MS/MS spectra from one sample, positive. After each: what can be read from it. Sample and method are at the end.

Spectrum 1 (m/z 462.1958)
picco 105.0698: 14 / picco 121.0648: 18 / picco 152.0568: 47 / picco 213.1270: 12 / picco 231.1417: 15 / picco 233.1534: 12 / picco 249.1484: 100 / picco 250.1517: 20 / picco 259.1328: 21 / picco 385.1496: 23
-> Small ions: 105.0698 C8H9+. No confident formula. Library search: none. RT 204 s.

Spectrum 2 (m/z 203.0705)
picco 84.9597: 5 / picco 95.0865: 3 / picco 105.0710: 3 / picco 113.9649: 3 / picco 139.9821: 10 / picco 162.0096: 4 / picco 175.0545: 3 / picco 175.0754: 100 <C11H11O2+ (loss of CO)> / picco 176.0788: 15 / picco 203.0702: 48 <precursor>
-> Ion formula probably C12H11O3+. (p = 0.78). RT 207 s.

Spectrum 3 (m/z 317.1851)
picco 99.0448: 4 <C5H7O2+> / picco 105.0711: 7 <C8H9+> / picco 132.0681: 18 <C8H8N2+•> / picco 133.0760: 16 <C8H9N2+ (loss of C10H16O3)> / picco 145.0775: 9 / picco 257.1675: 4 / picco 276.1565: 25 / picco 285.1591: 25 <C17H21N2O2+ (loss of CH4O)> / picco 286.1663: 4 <C17H22N2O2+•> / picco 317.1859: 100 <precursor>
-> Ion formula probably C18H25N2O3+. Class: Quinolines and derivatives. (p = 0.72). RT 207 s.

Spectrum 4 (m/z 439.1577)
picco 259.1711: 9 <C17H23O2+ (loss of C2H5NaO8)> / picco 287.1612: 45 <C16H24NaO3+ (loss of C3H4O7)> / picco 288.1693: 8 / picco 305.1716: 54 <C16H26NaO4+ (loss of C3H2O6)> / picco 306.1768: 10 / picco 331.1511: 34 <C17H24NaO5+ (loss of C2H4O5)> / picco 332.1613: 8 / picco 333.1718: 8 / picco 349.1623: 100 / picco 350.1657: 22
-> C19H28NaO10+; most likely C19H28O10 as [M+Na]+. No structure assigned. (p = 0.72). RT 203 s.

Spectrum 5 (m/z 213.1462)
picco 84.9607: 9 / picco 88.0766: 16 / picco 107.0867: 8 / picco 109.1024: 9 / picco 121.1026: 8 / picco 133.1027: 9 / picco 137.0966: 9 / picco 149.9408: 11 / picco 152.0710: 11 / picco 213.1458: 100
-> No confident formula. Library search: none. RT 206 s.

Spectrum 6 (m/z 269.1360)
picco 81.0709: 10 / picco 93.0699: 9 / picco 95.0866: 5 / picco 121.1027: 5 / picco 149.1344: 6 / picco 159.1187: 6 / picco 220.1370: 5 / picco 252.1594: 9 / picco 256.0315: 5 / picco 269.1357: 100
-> The ion is C12H22NaO5+. This scan alone may not settle the call. RT 203 s.

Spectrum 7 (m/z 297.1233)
picco 105.0699: 100 <C8H9+ (loss of C9H8N2O3)> / picco 106.0732: 11 / picco 132.0808: 9 <C9H10N+ (loss of C8H7NO3)> / picco 138.0549: 3 / picco 166.0499: 11 <C8H8NO3+ (loss of C9H9N)> / picco 195.0990: 8 / picco 232.9281: 6 / picco 250.9387: 3 / picco 269.1281: 9 <C16H17N2O2+ (loss of CO)> / picco 297.1227: 60 <precursor>
-> Ion formula probably C17H17N2O3+. (p = 0.83). RT 206 s.
Structure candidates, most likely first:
5% CCc1cc(=O)oc2nc(CCc3ccccc3)[nH]c(=O)c12 as [M+H]+
4% COc1cc2c(cc1O)N=CC1CC3C=CC=CC3N1C2=O as [M+H]+
4% O=C(O)C1=CC(=CC=NCCc2ccccc2)CC(C(=O)O)N1 as [M+H-H2O]+
87% none of these

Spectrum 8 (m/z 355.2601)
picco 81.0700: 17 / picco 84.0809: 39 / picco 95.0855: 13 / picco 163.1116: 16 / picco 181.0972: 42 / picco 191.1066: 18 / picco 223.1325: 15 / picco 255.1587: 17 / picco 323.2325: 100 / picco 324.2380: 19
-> Precursor loses CH4O to 323.2325. Small ions: 95.0855 C7H11+, 84.0809 C5H10N+, 81.0700 C6H9+. Formula candidates: C19H35N2O4+ (score 0.19, explains 79%). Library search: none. RT 204 s.

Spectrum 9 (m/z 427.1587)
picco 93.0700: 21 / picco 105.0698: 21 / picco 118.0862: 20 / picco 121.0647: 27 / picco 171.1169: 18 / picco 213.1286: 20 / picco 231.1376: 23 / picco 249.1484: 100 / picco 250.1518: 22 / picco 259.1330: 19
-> Small ions: 171.1169 C13H15+, 118.0862 C5H12NO2+, 105.0698 C8H9+, 93.0700 C7H9+. No confident formula. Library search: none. RT 204 s.

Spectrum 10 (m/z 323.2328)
picco 149.1073: 4 <C9H13N2+ (loss of C9H18O3)> / picco 150.1149: 1 <C9H14N2+•> / picco 151.0865: 5 <C8H11N2O+ (loss of C10H20O2)> / picco 152.0945: 5 <C8H12N2O+•> / picco 165.1023: 10 <C9H13N2O+ (loss of C9H18O2)> / picco 166.1100: 3 <C9H14N2O+•> / picco 291.2061: 5 <C17H27N2O2+ (loss of CH4O)> / picco 292.2114: 2 / picco 293.2252: 1 / picco 323.2326: 100 <precursor>
-> Ion formula probably C18H31N2O3+. (p = 0.51). RT 207 s.

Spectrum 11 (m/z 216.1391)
picco 95.0502: 46 <C6H7O+ (loss of C8H11N)> / picco 105.0699: 56 <C8H9+ (loss of C6H9NO)> / picco 109.1021: 6 <C8H13+ (loss of C6H5NO)> / picco 155.0722: 13 <C11H9N+•> / picco 157.0261: 30 / picco 173.0825: 4 / picco 176.9748: 12 / picco 189.0938: 16 / picco 194.9842: 5 / picco 216.1393: 100 <precursor>
-> Tentatively N-(2-phenylethyl)hexa-2,4-dienamide, CC=CC=CC(=O)NCCc1ccccc1 (C14H17NO, [M+H]+). (p = 0.50). RT 207 s.
Structure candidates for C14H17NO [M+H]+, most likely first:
50% N-(2-phenylethyl)hexa-2,4-dienamide, CC=CC=CC(=O)NCCc1ccccc1
50% none of these

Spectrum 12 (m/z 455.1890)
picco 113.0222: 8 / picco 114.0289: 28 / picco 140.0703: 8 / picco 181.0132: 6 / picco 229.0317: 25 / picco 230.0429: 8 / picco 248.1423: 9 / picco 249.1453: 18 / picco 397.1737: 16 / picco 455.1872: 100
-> No confident formula. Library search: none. RT 207 s.

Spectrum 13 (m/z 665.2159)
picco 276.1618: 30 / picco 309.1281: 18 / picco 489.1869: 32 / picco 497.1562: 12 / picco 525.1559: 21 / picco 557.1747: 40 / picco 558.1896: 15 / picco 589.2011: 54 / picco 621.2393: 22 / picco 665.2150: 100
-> Precursor loses C6H8O6 to 489.1869. No confident formula. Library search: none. RT 204 s.

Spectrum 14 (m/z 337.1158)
picco 105.0709: 14 <C8H9+> / picco 147.0440: 39 <C9H7O2+ (loss of C8H11N2NaO2)> / picco 160.0371: 18 <C7H7NNaO2+ (loss of C10H11NO2)> / picco 172.0735: 30 <C9H11NNaO+ (loss of C8H7NO3)> / picco 188.0319: 14 <C8H7NNaO3+ (loss of C9H11NO)> / picco 221.1174: 18 <C13H17O3+ (loss of C4HN2NaO)> / picco 264.0987: 17 <C15H15NNaO2+ (loss of C2H3NO2)> / picco 319.1049: 100 <C17H16N2NaO3+ (loss of H2O)> / picco 320.1089: 21 / picco 337.1172: 32 <precursor>
-> C17H18N2NaO4+; most likely C17H18N2O4 as [M+Na]+. No structure assigned. (p = 0.76). RT 206 s.

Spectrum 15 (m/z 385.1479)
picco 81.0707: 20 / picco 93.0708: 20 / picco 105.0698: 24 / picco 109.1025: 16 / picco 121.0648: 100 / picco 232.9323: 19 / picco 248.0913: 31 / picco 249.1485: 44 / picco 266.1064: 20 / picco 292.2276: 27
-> Small ions: 105.0698 C8H9+, 93.0708 C7H9+, 81.0707 C6H9+. No confident formula. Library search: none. RT 205 s.

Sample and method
Organism: Zea mays with Bacillus subtilis
Acquired on: Q-Exactive
Preparation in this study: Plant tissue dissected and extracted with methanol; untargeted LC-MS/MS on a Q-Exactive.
Treatment: Bacillus subtilis inoculation
Extract: methanol
Material: corn plant tissue
Data set: Corn-Bacillus Interaction V
Tags: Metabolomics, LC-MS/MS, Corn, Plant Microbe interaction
